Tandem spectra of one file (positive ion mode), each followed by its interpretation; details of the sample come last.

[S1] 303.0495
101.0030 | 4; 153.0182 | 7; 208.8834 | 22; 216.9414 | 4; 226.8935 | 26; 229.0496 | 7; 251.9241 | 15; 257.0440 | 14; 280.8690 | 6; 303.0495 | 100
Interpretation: Likely inorganic or metal-containing ion. (p = 0.80). RT 1.8 min.

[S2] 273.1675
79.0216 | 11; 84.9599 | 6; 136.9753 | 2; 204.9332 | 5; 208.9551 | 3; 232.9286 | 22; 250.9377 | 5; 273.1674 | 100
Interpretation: Likely inorganic or metal-containing ion. This scan alone may not settle the call. (p = 0.78). RT 1.4 min.

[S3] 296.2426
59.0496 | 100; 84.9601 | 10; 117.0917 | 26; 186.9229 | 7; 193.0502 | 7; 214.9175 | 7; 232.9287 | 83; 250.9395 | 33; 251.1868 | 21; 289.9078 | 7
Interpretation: Likely formula C14H30O5 ([M+NH4]+, ion C14H34NO5+). (p = 0.75). RT 1.5 min.
Peaks: 251.1868 C12H27O5+ loss of C2H7N; 117.0917 C6H13O2+; 59.0496 C3H7O+
Candidates for C14H30O5 [M+NH4]+, with the chance of each: CCOCC(C)OCC(C)OCC(C)OCC(C)O (0.39); 2-[2-[2-(2-ethoxypropoxy)propoxy]propoxy]propan-1-ol, CCOC(C)COC(C)COC(C)COC(C)CO (0.23); something else (0.38)

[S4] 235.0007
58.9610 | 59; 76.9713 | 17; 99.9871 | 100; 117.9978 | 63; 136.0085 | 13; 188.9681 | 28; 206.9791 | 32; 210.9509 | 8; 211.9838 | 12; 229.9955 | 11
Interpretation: Likely inorganic or metal-containing ion. (p = 0.80). RT 1.3 min.

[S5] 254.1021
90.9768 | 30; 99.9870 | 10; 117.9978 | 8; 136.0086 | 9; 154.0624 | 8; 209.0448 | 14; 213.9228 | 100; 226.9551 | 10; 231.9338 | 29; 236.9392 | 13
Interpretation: Tentative composition C12H16NO5+. Another ion of the same compound would help confirm this. Much of the strong signal is not assigned to this ion. RT 1.3 min.

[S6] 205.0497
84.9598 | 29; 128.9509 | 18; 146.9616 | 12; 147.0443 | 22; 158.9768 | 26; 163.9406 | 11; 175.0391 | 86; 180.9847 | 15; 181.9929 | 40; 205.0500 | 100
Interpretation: The ion is C11H9O4+. This scan alone may not settle the call. RT 1.8 min.

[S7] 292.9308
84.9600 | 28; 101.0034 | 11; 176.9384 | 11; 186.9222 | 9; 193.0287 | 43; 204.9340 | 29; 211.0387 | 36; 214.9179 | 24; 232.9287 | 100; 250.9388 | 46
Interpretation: Likely inorganic or metal-containing ion. (p = 0.80). RT 1.0 min.

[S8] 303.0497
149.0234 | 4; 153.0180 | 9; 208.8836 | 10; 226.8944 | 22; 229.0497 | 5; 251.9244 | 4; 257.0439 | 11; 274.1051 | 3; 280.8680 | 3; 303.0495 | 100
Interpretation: Likely inorganic or metal-containing ion. (p = 0.80). RT 2.4 min.

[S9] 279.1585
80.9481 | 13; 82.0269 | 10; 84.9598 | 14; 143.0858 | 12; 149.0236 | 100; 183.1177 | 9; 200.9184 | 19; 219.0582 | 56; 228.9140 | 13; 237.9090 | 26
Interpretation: Tentatively Dibutyl phthalate, CCCCOC(=O)c1ccccc1C(=O)OCCCC or a related isomer (C16H22O4, [M+H]+). RT 1.3 min.

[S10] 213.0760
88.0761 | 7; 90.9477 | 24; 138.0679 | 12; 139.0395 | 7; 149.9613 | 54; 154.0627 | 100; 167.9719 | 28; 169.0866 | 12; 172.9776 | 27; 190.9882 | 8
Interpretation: Tentative composition C10H13O5+. The call may need more than this one scan. Much of the strong signal is not assigned to this ion. RT 0.9 min.

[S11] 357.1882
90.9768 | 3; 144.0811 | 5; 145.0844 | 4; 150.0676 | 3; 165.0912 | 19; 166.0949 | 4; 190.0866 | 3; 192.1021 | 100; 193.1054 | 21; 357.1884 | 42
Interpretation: Not annotated. RT 2.4 min.

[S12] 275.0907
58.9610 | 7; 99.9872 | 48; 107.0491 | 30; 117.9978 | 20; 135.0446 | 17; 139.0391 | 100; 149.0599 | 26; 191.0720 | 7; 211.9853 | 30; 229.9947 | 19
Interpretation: Tentatively Afzelechin, Oc1ccc(C2Oc3cc(O)cc(O)c3CC2O)cc1 (C15H14O5, [M+H]+). (p = 0.60). RT 1.3 min.
Peaks: 149.0599 C9H9O2+; 139.0391 C7H7O3+; 135.0446 C8H7O2+; 107.0491 C7H7O+
Candidates for C15H14O5 [M+H]+, with the chance of each: Afzelechin, Oc1ccc(C2Oc3cc(O)cc(O)c3CC2O)cc1 (0.60); something else (0.40)

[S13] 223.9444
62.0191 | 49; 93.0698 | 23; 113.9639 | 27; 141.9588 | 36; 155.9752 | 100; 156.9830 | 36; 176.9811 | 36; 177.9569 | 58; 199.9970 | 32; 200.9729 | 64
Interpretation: Likely inorganic or metal-containing ion. (p = 0.80). RT 2.0 min.

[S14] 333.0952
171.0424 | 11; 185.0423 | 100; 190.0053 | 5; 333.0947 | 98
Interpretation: Tentatively 1-O-trans-cinnamoyl-beta-D-glucopyranose, O=C(C=Cc1ccccc1)OC1OC(CO)C(O)C(O)C1O or a related isomer (C15H18O7, [M+Na]+). (p = 0.50). RT 2.1 min.
Peaks: 333.0947 C15H18NaO7+ precursor; 185.0423 C6H10NaO5+; 171.0424 C9H8NaO2+
Candidates for C15H18O7 [M+Na]+, with the chance of each: 1-O-trans-cinnamoyl-beta-D-glucopyranose, O=C(C=Cc1ccccc1)OC1OC(CO)C(O)C(O)C1O (0.50); t-Cinnamoyl glucose, O=C(C=Cc1ccccc1)OCC1OC(O)C(O)C(O)C1O (0.03); something else (0.47)

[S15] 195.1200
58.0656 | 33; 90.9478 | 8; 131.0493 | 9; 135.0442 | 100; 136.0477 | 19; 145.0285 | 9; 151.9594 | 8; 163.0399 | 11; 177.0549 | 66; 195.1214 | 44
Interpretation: Tentative composition C11H16NO2+. What was isolated is the M+1 isotope of that ion. (p = 0.67). RT 2.1 min.

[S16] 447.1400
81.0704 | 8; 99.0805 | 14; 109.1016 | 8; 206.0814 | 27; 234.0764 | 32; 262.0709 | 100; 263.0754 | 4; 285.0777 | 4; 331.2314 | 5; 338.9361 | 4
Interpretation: [M+H]+ of C21H22N2O9, probably Trichodermamide C, COc1ccc2cc(N(C)C(=O)C3=NOC4C(O)C=CC(O)C4(O)C3)c(=O)oc2c1OC. (p = 0.80). RT 1.5 min.
Peaks: 262.0709 C13H12NO5+ (*C(=O)N(C)c1cc2ccc(OC)c(OC)c2oc1=O); 234.0764 C12H12NO4+ (*N(C)c1cc2ccc(OC)c(OC)c2oc1=O); 206.0814 C11H12NO3+; 109.1016 C8H13+; 99.0805 C6H11O+; 81.0704 C6H9+
Candidates for C21H22N2O9 [M+H]+, with the chance of each: Trichodermamide C, COc1ccc2cc(N(C)C(=O)C3=NOC4C(O)C=CC(O)C4(O)C3)c(=O)oc2c1OC (0.80); COc1ccc2cc(N(C)C(=O)C3=NOC4C(O)C(O)C=CC4(O)C3)c(=O)oc2c1OC (in silico) (0.03); something else (0.17)

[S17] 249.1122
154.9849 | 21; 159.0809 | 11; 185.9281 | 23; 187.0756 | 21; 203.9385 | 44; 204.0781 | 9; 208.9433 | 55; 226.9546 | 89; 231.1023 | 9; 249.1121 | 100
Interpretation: The ion is C14H17O4+. This scan alone may not settle the call. Much of the strong signal is not assigned to this ion. RT 1.3 min.

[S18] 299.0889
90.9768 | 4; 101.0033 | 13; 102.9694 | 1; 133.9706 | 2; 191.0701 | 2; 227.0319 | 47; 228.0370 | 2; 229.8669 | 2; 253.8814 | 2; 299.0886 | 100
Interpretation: Tentative composition C15H16NaO5+. Another ion of the same compound would help confirm this. (p = 0.77). RT 1.1 min.
Peaks: 299.0886 C15H16NaO5+ precursor; 227.0319 C11H8NaO4+ loss of C4H8O

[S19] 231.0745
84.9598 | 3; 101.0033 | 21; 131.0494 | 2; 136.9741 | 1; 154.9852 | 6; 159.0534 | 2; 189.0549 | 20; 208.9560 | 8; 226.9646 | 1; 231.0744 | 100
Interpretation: The ion is C10H12N2NaO3+. Another ion of the same compound would help confirm this. RT 1.0 min.

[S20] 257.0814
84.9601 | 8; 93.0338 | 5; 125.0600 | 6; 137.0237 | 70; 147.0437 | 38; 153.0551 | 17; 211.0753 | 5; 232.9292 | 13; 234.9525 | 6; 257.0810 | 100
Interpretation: Tentatively isoliquiritigenin, O=C(C=Cc1ccc(O)cc1)c1ccc(O)cc1O or a related isomer (C15H12O4, [M+H]+). (p = 0.62). RT 1.7 min.
Peaks: 257.0810 C15H13O4+ precursor; 211.0753 C14H11O2+ loss of CH2O2; 153.0551 C8H9O3+; 147.0437 C9H7O2+; 137.0237 C7H5O3+; 125.0600 C7H9O2+; 93.0338 C6H5O+
Candidates for C15H12O4 [M+H]+, with the chance of each: isoliquiritigenin, O=C(C=Cc1ccc(O)cc1)c1ccc(O)cc1O (0.36); O=C1C(=C2C=CC(O)=CC2)COc2cc(O)ccc21 (0.09); Liquiritigenin, O=C1CC(c2ccc(O)cc2)Oc2cc(O)ccc21 (0.08); something else (0.47)

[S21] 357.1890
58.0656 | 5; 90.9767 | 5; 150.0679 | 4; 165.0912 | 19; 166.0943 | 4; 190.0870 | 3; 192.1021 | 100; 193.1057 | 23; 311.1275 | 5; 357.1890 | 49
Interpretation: Small ions: 58.0656 C3H8N+. RT 1.8 min.

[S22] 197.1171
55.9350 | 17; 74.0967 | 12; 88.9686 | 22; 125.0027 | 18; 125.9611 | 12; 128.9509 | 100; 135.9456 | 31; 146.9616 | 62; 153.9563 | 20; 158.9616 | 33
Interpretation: The ion is C11H17O3+. This scan alone may not settle the call. Much of the strong signal is not assigned to this ion. RT 1.9 min.

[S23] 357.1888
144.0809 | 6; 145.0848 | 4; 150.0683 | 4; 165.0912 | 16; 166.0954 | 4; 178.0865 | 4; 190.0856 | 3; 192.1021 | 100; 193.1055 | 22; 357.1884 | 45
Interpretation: Small ions: 144.0809 C10H10N+. RT 0.9 min.

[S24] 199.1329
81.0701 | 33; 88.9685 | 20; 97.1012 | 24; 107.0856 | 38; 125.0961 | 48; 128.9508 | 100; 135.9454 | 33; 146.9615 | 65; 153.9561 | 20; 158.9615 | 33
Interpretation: The ion is C11H19O3+. Much of the strong signal is not assigned to this ion. RT 2.5 min.

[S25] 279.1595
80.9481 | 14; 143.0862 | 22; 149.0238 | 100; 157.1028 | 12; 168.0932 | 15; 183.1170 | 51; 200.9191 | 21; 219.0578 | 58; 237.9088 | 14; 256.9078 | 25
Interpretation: Likely formula C16H22O4 ([M+H]+, ion C16H23O4+). (p = 0.81). RT 1.7 min.
Peaks: 183.1170 C14H15+ loss of C2H8O4; 168.0932 C13H12+•; 149.0238 C8H5O3+; 143.0862 C11H11+

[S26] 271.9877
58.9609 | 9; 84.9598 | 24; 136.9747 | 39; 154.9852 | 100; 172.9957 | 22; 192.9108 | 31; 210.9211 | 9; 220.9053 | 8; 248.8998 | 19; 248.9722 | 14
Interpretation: Likely inorganic or metal-containing ion. (p = 0.80). RT 1.1 min.

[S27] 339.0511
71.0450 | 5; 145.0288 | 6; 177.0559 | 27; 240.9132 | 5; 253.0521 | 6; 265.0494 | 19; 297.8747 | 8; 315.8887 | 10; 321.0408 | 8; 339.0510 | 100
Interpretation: Tentative composition C18H11O7+. This scan alone may not settle the call. RT 2.0 min.

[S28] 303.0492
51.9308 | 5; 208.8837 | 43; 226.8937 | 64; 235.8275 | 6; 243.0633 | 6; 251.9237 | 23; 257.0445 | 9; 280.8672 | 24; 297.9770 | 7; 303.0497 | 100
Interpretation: Likely inorganic or metal-containing ion. (p = 0.80). RT 1.4 min.

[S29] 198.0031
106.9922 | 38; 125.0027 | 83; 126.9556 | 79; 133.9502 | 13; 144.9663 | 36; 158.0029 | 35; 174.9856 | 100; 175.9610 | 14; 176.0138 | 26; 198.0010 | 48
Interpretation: Likely inorganic or metal-containing ion. (p = 0.80). RT 1.5 min.

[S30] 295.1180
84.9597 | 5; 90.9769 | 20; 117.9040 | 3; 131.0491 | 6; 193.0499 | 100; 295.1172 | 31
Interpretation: Tentative composition C15H19O6+. (p = 0.55). RT 2.2 min.
Peaks: 295.1172 C15H19O6+ precursor; 193.0499 C10H9O4+; 131.0491 C9H7O+
Candidates for C15H18O6 [M+H]+, with the chance of each: 8-(2,3-dihydroxy-3-methylbutoxy)-6-methoxychromen-2-one, COc1cc(OCC(O)C(C)(C)O)c2oc(=O)ccc2c1 (0.12); 7-(2,3-dihydroxy-3-methylbutoxy)-6-methoxychromen-2-one, COc1cc2ccc(=O)oc2cc1OCC(O)C(C)(C)O (0.05); 5-(2,3-dihydroxy-3-methylbutoxy)-7-methoxychromen-2-one, COc1cc(OCC(O)C(C)(C)O)c2ccc(=O)oc2c1 (0.04); something else (0.79)

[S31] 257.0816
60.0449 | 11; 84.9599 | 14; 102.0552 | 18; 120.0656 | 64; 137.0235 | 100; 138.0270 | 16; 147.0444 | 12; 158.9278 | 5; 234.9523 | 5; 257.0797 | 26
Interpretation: Small ions: 120.0656 C4H10NO3+, 102.0552 C4H8NO2+, 60.0449 C2H6NO+. RT 1.1 min.

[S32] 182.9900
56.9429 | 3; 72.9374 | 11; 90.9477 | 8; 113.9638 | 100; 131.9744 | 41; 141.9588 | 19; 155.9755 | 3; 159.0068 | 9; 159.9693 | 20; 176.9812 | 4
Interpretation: Likely inorganic or metal-containing ion. (p = 0.80). RT 1.4 min.

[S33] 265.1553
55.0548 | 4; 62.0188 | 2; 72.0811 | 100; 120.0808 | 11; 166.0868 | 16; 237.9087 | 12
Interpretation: Likely Valylphenylalanine, CC(C)C(N)C(=O)NC(Cc1ccccc1)C(=O)O or a close isomer (C14H20N2O3, [M+H]+). (p = 0.76). RT 1.3 min.
Peaks: 166.0868 C9H12NO2+ loss of C5H9NO; 120.0808 C8H10N+; 72.0811 C4H10N+
Candidates for C14H20N2O3 [M+H]+, with the chance of each: Valylphenylalanine, CC(C)C(N)C(=O)NC(Cc1ccccc1)C(=O)O (0.76); something else (0.24)

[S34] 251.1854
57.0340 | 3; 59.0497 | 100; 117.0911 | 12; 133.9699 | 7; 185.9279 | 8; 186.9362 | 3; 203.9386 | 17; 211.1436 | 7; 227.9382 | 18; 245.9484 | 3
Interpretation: Tentatively Tetrapropylene glycol, CC(O)COC(C)COC(C)COC(C)CO (C12H26O5, [M+H]+). Class: Organooxygen compounds. (p = 0.56). RT 1.6 min.
Peaks: 117.0911 C6H13O2+; 59.0497 C3H7O+
Candidates for C12H26O5 [M+H]+, with the chance of each: Tetrapropylene glycol, CC(O)COC(C)COC(C)COC(C)CO (0.56); CC(O)COC(C)COCC(C)OCC(C)O (0.04); something else (0.40)

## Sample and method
Instrument: Q-Exactive plus
Preparation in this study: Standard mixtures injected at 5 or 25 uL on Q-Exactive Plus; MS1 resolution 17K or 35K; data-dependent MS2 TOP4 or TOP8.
Dose: concentration level 2
Material: NIH standard mixture
Run type: standard
Method: MS1 resolution 17K, TOP4
Project: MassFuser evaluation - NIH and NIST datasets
